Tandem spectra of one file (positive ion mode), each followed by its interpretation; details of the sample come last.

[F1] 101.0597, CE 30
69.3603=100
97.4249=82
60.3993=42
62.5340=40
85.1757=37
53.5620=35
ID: Best ion formula, uncertain: C5H9O2+. This ion alone may not settle the call. Some main peaks are unassigned, so the spectrum may be mixed. Retention time: 5.1 min.

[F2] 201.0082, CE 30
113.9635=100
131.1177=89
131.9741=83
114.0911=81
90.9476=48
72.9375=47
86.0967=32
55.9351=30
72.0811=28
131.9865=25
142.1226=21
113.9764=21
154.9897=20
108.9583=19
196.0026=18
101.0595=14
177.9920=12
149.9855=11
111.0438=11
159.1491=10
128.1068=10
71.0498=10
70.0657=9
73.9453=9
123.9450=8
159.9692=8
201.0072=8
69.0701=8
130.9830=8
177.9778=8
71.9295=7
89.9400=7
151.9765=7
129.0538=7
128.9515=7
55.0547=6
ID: Reads as inorganic or metal-containing ion. Confidence 0.80. The spectrum may be mixed. Retention time: 5.1 min.

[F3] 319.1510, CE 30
277.1293=100 C13H17N4O3+ (loss of CH2N2)
302.1250=48 C14H16N5O3+ (loss of NH3)
259.1187=20 C13H15N4O2+ (loss of CH4N2O)
84.0809=15 C5H10N+
231.0769=13 C12H11N2O3+ (loss of C2H8N4)
261.1306=13
86.0967=13 C5H12N+
187.0865=12 C11H11N2O+
244.1075=11 C13H14N3O2+ (loss of CH5N3O)
70.0655=10 C4H8N+
132.0805=10 C9H10N+
278.1320=9
216.1132=9 C12H14N3O+
132.0443=8 C8H6NO+
116.0702=7 C5H10NO2+
111.0549=7 C5H7N2O+
120.0808=6 C8H10N+
233.1392=6 C12H17N4O+ (loss of C2H2N2O2)
284.1153=6 C14H14N5O2+ (loss of H2O + NH3)
277.1594=6
211.0878=5
129.1013=5
301.1166=4
293.8897=4
56.0501=4 C3H6N+
72.0810=4 C4H10N+
207.1133=4 C11H15N2O2+
174.1319=4
97.0279=4
102.9850=4
85.0399=3
158.1836=3
130.0858=3
184.0191=3
ID: Best ion formula, uncertain: C14H19N6O3+. A better scan would help confirm this. Confidence 0.75. Retention time: 5.1 min.

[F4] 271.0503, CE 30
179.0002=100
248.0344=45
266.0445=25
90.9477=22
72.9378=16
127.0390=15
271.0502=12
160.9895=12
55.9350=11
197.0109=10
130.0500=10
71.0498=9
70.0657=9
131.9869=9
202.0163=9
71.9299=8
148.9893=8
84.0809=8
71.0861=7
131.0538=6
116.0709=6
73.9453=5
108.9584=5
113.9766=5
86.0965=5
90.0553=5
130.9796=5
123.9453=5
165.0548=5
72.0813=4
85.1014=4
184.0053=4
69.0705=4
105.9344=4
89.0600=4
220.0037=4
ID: Likely iron adduct ion: FeC10H17NO4+. Confidence 0.86. Retention time: 5.1 min.

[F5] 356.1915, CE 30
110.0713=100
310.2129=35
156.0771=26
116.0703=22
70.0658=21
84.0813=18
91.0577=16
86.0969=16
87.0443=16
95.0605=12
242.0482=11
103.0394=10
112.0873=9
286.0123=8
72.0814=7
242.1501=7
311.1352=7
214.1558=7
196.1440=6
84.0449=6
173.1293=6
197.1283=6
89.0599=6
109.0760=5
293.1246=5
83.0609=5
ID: Ion formula C14H30NO9+; adduct and structure open. A better scan would help confirm this. Retention time: 5.1 min.

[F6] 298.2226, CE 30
103.0390=100 C4H7O3+
89.0598=82 C4H9O2+
104.0422=43
90.0630=35
87.0442=32 C4H7O2+
133.0859=29
253.1643=28 C11H25O6+ (loss of C2H7N)
134.0891=22
131.0702=16 C6H11O3+
132.0732=15
177.1124=14
88.0474=13
84.0809=11
178.1156=10
59.0498=10 C3H7O+
195.1225=10 C8H19O5+
176.0996=9
110.0714=8
252.1708=7
103.0754=7 C5H11O2+
70.0656=7
73.0288=6 C3H5O2+
147.0647=6 C6H11O4+
86.0966=5
192.0943=5
104.0785=4
270.1632=4
116.0704=4
60.0530=4
107.0703=4 C4H11O3+
148.0678=4
163.0959=4
164.0992=3
ID: Best ion formula, uncertain: C13H32NO6+. The call may need more than this one scan. Confidence 0.65. The spectrum may be mixed. Retention time: 5.1 min.

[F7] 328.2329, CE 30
98.9841=100
103.0389=83 C4H7O3+
116.0705=42
89.0597=39 C4H9O2+
283.1748=38 C12H27O7+ (loss of C2H7N)
86.0965=33
282.1812=30
110.0713=26
174.9922=19
311.1337=18
185.1643=16
133.0858=16
213.1592=15
265.1284=14
70.0656=14
72.0812=12
87.0441=10 C4H7O2+
84.0811=9
328.2309=8 C14H34NO7+ (precursor)
252.9968=8
177.1121=7 C8H17O4+
103.0754=7 C5H11O2+
297.1540=7
95.0604=7
293.1229=6
147.0653=6 C6H11O4+
176.9892=5
59.0498=5 C3H7O+
163.0969=5 C7H15O4+
68.9126=4
68.9089=4
161.0448=4 C6H9O5+
191.0910=4
116.9940=4
134.0894=4
156.0772=3
ID: Best ion formula, uncertain: C14H34NO7+. Class: Organooxygen compounds. A better scan would help confirm this. Confidence 0.88. The spectrum may be mixed. Retention time: 5.1 min.

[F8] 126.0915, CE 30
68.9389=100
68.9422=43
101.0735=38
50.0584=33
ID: Best ion formula, uncertain: C7H12NO+. Some main peaks are unassigned, so the spectrum may be mixed. Retention time: 5.2 min.

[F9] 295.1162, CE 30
120.0807=100 C8H10N+
166.0861=70
136.0616=36 C5H6N5+
84.0445=26 C4H6NO+
162.0409=19 C6H4N5O+
134.0810=14 C5H12NO3+
114.0912=12 C6H12NO+
131.1177=12
130.0497=9 C5H8NO3+
186.0910=8
278.1021=8
232.0969=7
131.0489=5
72.0812=4
123.0440=4
149.0597=3
ID: Best ion formula, uncertain: C11H15N6O4+. Confidence 0.65. The spectrum may be mixed. Retention time: 5.2 min.

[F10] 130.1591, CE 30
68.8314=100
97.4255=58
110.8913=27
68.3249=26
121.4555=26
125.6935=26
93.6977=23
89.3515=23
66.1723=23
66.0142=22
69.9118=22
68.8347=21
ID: Ion formula C8H20N+; adduct and structure open. Some main peaks are unassigned, so the spectrum may be mixed. Retention time: 5.2 min.

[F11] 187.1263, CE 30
88.0216=100 C3H6NS+ (loss of C6H13N)
187.1263=43 C9H19N2S+ (precursor)
83.0857=21 C6H11+
101.0597=20
146.0603=8
86.0968=8 C5H12N+
163.9402=8
181.9510=7
55.9351=7
146.9615=6
170.0603=5
55.0549=5 C4H7+
142.0687=5 C7H12NS+ (loss of C2H7N)
105.0486=5 C3H9N2S+ (loss of C6H10)
123.9455=5
128.9511=5
118.0654=5
84.0813=4 C5H10N+
90.9477=4
144.0811=4
84.0446=3
136.9523=3
83.0903=3
113.9635=3
ID: [M+H]+ of C9H18N2S; a weak lead is 3-cyclohexyl-1,1-dimethylthiourea, CN(C)C(=S)NC1CCCCC1 or something close to it. Confidence 0.52. Retention time: 5.2 min.
Possible structures for C9H18N2S [M+H]+ (probability): 3-cyclohexyl-1,1-dimethylthiourea, CN(C)C(=S)NC1CCCCC1 (0.45) | something else (0.55)

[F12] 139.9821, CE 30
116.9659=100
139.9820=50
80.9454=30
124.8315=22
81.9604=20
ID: Reads as inorganic or metal-containing ion. Confidence 0.65. Retention time: 5.2 min.

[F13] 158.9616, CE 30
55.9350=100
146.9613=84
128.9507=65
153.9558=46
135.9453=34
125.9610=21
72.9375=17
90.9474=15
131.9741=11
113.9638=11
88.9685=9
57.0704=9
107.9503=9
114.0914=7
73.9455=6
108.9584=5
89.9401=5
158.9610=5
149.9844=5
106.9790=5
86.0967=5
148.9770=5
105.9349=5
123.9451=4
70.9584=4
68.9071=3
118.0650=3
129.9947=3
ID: Reads as inorganic or metal-containing ion. Confidence 0.80. Retention time: 5.2 min.

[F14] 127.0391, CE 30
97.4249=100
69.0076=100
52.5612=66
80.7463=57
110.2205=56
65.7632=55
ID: Ion formula C6H7O3+; adduct and structure open. Possibly formed in the source. Some main peaks are unassigned, so the spectrum may be mixed. Retention time: 5.2 min.

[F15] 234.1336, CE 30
104.0705=100 C4H10NO2+
202.1074=16 C9H16NO4+ (loss of CH4O)
234.1335=11 C10H20NO5+ (precursor)
216.1230=9 C10H18NO4+ (loss of H2O)
193.1382=9
184.0964=7 C9H14NO3+ (loss of CH6O2)
85.0650=7 C5H9O+
130.0497=7 C5H8NO3+
90.0547=6 C3H8NO2+
88.0216=6
84.0808=6 C5H10N+
72.0448=6 C3H6NO+
88.0393=6 C3H6NO2+
89.0599=5 C4H9O2+
87.0441=5 C4H7O2+
124.0750=5 C7H10NO+
103.0750=4 C5H11O2+
116.0701=4 C5H10NO2+
72.0810=4
198.1113=4
102.0910=4
116.0343=3
231.2439=3
ID: [M+H]+ of C10H19NO5; best candidate, uncertain: Methyl pantothenate, COC(=O)CCNC(=O)C(O)C(C)(C)CO. Class: Carboxylic acids and derivatives. Confidence 0.62. Retention time: 5.2 min.
Possible structures for C10H19NO5 [M+H]+ (probability): Methyl pantothenate, COC(=O)CCNC(=O)C(O)C(C)(C)CO (0.62) | something else (0.38)

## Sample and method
Acquired on: Thermo Scientific Q Exactive Plus
